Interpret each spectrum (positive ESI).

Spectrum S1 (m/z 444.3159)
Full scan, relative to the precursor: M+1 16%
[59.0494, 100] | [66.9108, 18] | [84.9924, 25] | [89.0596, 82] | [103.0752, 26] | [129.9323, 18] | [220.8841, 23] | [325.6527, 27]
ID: No annotation. Elutes at 533 s. CE 40.

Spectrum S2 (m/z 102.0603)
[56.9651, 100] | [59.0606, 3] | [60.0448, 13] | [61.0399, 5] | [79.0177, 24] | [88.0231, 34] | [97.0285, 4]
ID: No confident match or formula. The spectrum may be mixed. Elutes at 535 s. CE 40.

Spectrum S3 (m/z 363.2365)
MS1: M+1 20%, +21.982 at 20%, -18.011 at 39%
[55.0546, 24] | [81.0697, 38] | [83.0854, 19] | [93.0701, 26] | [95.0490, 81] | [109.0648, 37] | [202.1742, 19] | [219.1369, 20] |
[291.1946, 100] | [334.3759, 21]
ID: Best ion formula, uncertain: C18H35O7+. This ion alone may not settle the call. (p = 0.58). Elutes at 536 s. CE 40.
Annotated peaks: 291.1946 = C18H27O3+ (H8O4 lost) | 109.0648 = C7H9O+ | 95.0490 = C6H7O+ | 93.0701 = C7H9+ | 83.0854 = C6H11+ | 81.0697 = C6H9+ | 55.0546 = C4H7+

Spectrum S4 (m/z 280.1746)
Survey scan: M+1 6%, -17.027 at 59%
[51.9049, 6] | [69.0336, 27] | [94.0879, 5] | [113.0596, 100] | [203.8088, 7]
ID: Best ion formula, uncertain: C12H26NO6+. (p = 0.88). Elutes at 537 s. CE 40.
Chance of each structure for C12H22O6 [M+NH4]+: C=C(C)C(=O)OCCOCCOCCOCCO (0.13) | C=C(C)C(=O)OCCOCCOCCOCOC (0.03) | none of these (0.84)
Annotated peaks: 113.0596 = C6H9O2+ (C6H17NO4 lost) | 69.0336 = C4H5O+

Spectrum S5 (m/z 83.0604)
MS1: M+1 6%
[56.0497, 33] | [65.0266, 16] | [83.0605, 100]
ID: Ion formula C4H7N2+; adduct and structure open. (p = 0.99). Elutes at 538 s. CE 40.
Chance of each structure for C4H6N2 [M+H]+: Fomepizole, Cc1cn[nH]c1 (0.11) | 1-Methylimidazole, Cn1ccnc1 (0.06) | none of these (0.83)
Annotated peaks: 83.0605 = C4H7N2+ (precursor) | 65.0266 = C4H3N+• | 56.0497 = C3H6N+ (HCN lost)

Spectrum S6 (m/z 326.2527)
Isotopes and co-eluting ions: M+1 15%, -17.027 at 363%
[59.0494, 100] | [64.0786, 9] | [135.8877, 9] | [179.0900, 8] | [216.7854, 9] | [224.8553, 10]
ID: Best ion formula, uncertain: C15H36NO6+. This ion alone may not settle the call. (p = 0.77). Elutes at 538 s. CE 40.
Annotated peaks: 59.0494 = C3H7O+

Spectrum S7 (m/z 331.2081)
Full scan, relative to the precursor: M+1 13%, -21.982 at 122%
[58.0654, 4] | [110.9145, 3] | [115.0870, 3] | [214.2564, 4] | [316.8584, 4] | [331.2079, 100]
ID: Ion formula C15H32NaO6+; adduct and structure open. This ion alone may not settle the call. Elutes at 538 s. CE 40.

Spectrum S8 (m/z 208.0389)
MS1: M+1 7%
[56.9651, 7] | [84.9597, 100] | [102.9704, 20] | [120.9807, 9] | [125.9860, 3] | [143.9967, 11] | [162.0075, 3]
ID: Likely inorganic or metal-containing ion. (p = 0.80). Elutes at 540 s. CE 40.

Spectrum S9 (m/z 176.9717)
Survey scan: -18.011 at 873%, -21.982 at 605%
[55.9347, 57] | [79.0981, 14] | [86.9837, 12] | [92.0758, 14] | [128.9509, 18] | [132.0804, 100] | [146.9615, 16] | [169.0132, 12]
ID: Likely inorganic or metal-containing ion. (p = 0.80). Elutes at 541 s. CE 40.

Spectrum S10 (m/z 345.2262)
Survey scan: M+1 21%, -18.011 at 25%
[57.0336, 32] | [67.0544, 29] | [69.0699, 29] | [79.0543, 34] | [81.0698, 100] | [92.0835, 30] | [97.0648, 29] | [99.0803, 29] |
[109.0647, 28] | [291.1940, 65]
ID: Ion C18H33O6+, likely [M+H]+ of C18H32O6; structure open. (p = 0.82). Elutes at 541 s. CE 40.
Chance of each structure for C18H32O6 [M+H]+: delta14-9-PhytoF, CCC(O)C=CC(O)C1CC(O)C(CCCCCCCC(=O)O)O1 (0.06) | delta14-10-PhytoF, CCC(O)C=CC1OC(C(O)CCCCCCCC(=O)O)CC1O (0.06) | delta10-13-PhytoF, CCC1OC(C(O)C=CC(O)CCCCCCCC(=O)O)CC1O (0.04) | none of these (0.84)
Annotated peaks: 109.0647 = C7H9O+ | 99.0803 = C6H11O+ | 97.0648 = C6H9O+ | 81.0698 = C6H9+ | 79.0543 = C6H7+ | 69.0699 = C5H9+ | 67.0544 = C5H7+ | 57.0336 = C3H5O+

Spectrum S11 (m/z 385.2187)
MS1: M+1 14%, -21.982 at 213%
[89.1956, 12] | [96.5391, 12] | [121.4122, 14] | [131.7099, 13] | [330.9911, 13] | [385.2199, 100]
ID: Ion formula C18H34NaO7+; adduct and structure open. This ion alone may not settle the call. Elutes at 541 s. CE 40.

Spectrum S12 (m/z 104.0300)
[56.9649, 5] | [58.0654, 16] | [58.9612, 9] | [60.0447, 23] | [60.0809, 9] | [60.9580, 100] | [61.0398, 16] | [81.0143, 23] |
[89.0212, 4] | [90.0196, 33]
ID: Not annotated. Elutes at 542 s. CE 40.

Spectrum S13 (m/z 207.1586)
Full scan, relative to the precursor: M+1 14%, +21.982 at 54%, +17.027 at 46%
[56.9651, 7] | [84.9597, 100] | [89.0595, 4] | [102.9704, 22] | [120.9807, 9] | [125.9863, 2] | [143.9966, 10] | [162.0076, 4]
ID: Best ion formula, uncertain: C10H23O4+. The call may need more than this one scan. Some main peaks are unassigned, so the spectrum may be mixed. Elutes at 542 s. CE 40.

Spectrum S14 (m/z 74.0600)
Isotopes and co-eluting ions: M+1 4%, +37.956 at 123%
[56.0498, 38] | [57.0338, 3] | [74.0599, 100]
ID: Ion C3H8NO+, likely [M+H]+ of C3H7NO; structure open. (p = 0.95). Elutes at 542 s. CE 40.
Chance of each structure for C3H7NO [M+H]+: Aminoacetone, CC(=O)CN (0.24) | Acetone oxime, CC(C)=NO (0.06) | N-Methylacetamide, CNC(C)=O (0.03) | 3-Aminopropanal, NCCC=O (0.03) | none of these (0.64)
Annotated peaks: 74.0599 = C3H8NO+ (precursor) | 57.0338 = C3H5O+ (NH3 lost) | 56.0498 = C3H6N+ (H2O lost)

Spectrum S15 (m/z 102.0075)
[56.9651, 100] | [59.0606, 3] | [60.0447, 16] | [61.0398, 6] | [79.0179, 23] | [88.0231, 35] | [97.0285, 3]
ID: No annotation. The spectrum may be mixed. Elutes at 544 s. CE 40.

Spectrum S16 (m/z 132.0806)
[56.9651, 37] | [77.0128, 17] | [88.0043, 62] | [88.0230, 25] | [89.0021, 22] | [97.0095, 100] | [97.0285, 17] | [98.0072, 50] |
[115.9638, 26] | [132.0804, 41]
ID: Ion formula C9H10N+; adduct and structure open. This scan alone may not settle the call. Some main peaks are unassigned, so the spectrum may be mixed. The spectrum may be mixed. Elutes at 545 s. CE 40.

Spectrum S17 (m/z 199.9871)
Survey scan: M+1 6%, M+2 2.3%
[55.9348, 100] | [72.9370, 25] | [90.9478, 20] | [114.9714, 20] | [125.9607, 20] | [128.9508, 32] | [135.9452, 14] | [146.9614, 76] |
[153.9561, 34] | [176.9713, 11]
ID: Likely inorganic or metal-containing ion. (p = 0.80). Elutes at 546 s. CE 40.

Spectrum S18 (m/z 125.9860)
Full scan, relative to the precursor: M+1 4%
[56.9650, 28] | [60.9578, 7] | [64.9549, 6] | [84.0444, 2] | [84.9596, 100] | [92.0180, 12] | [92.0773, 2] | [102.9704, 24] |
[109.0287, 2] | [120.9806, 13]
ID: Likely inorganic or metal-containing ion. (p = 0.80). Elutes at 547 s. CE 40.

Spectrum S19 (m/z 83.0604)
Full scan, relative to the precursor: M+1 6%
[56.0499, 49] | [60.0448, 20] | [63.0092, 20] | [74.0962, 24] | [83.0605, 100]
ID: Ion formula C4H7N2+; adduct and structure open. This scan alone may not settle the call. Elutes at 548 s. CE 40.

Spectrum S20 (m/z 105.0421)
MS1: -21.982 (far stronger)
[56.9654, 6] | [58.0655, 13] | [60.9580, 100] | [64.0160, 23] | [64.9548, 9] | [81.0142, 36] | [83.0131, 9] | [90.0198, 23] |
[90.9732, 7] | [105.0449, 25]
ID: Best ion formula, uncertain: C4H6N2Na+. This ion alone may not settle the call. Some main peaks are unassigned, so the spectrum may be mixed. Elutes at 549 s. CE 40.

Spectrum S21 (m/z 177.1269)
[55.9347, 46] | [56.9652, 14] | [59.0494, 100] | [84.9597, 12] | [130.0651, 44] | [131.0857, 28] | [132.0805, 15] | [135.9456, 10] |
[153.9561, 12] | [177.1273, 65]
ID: Ion formula C12H17O+; adduct and structure open. The spectrum may be mixed. Elutes at 549 s. CE 40.

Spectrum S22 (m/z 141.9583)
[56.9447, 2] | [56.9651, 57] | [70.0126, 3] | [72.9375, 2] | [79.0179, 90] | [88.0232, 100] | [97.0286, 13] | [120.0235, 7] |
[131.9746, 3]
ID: Not annotated. Elutes at 550 s. CE 40.

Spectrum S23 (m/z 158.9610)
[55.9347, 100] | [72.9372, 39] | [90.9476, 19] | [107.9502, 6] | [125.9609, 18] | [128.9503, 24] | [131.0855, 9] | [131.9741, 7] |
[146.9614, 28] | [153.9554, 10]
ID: Likely inorganic or metal-containing ion. (p = 0.80). Elutes at 551 s. CE 40.

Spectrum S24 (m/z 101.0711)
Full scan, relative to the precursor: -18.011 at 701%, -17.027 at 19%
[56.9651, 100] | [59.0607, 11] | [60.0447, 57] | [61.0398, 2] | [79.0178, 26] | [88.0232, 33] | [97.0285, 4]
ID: Best ion formula, uncertain: C4H9N2O+. The call may need more than this one scan. Some main peaks are unassigned, so the spectrum may be mixed. Elutes at 552 s. CE 40.

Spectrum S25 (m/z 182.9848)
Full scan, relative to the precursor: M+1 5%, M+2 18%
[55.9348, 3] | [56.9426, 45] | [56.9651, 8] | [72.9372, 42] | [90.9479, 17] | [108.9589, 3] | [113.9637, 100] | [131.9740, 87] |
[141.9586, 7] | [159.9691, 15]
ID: Likely inorganic or metal-containing ion. (p = 0.80). Elutes at 552 s. CE 40.

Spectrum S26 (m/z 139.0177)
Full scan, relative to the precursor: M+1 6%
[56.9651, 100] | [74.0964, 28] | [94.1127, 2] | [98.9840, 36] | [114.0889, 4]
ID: Likely inorganic or metal-containing ion. (p = 0.80). Elutes at 553 s. CE 40.

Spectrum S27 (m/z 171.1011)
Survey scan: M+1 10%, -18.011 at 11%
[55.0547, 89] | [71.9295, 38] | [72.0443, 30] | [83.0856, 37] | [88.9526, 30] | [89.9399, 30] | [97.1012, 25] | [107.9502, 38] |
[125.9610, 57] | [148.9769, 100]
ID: Ion formula C9H15O3+; adduct and structure open. Some main peaks are unassigned, so the spectrum may be mixed. Elutes at 553 s. CE 40.

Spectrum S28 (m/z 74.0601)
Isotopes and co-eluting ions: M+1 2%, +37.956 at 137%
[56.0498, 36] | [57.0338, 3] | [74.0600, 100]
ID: Ion C3H8NO+, likely [M+H]+ of C3H7NO; structure open. (p = 0.95). Elutes at 553 s. CE 40.
Chance of each structure for C3H7NO [M+H]+: Aminoacetone, CC(=O)CN (0.24) | Acetone oxime, CC(C)=NO (0.06) | N-Methylacetamide, CNC(C)=O (0.03) | 3-Aminopropanal, NCCC=O (0.03) | none of these (0.64)
Annotated peaks: 74.0600 = C3H8NO+ (precursor) | 57.0338 = C3H5O+ (NH3 lost) | 56.0498 = C3H6N+ (H2O lost)

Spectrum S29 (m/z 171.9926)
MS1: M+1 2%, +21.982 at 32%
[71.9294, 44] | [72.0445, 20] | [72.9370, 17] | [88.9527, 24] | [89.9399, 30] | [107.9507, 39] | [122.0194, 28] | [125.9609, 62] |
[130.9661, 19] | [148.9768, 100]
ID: Likely inorganic or metal-containing ion. (p = 0.80). Elutes at 555 s. CE 40.

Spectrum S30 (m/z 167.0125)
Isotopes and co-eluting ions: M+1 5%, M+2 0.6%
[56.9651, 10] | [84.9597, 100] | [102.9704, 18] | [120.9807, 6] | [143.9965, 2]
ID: Likely inorganic or metal-containing ion. (p = 0.80). Elutes at 555 s. CE 40.

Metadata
Sample origin: Canis lupus familiaris
Instrument: Thermo Q Exactive Orbitrap
Run details: material: serum; chromatography: Reversed phase; ACE Excel 2 C18-PFP (100 x 2.1mm, 2um)
Dataset: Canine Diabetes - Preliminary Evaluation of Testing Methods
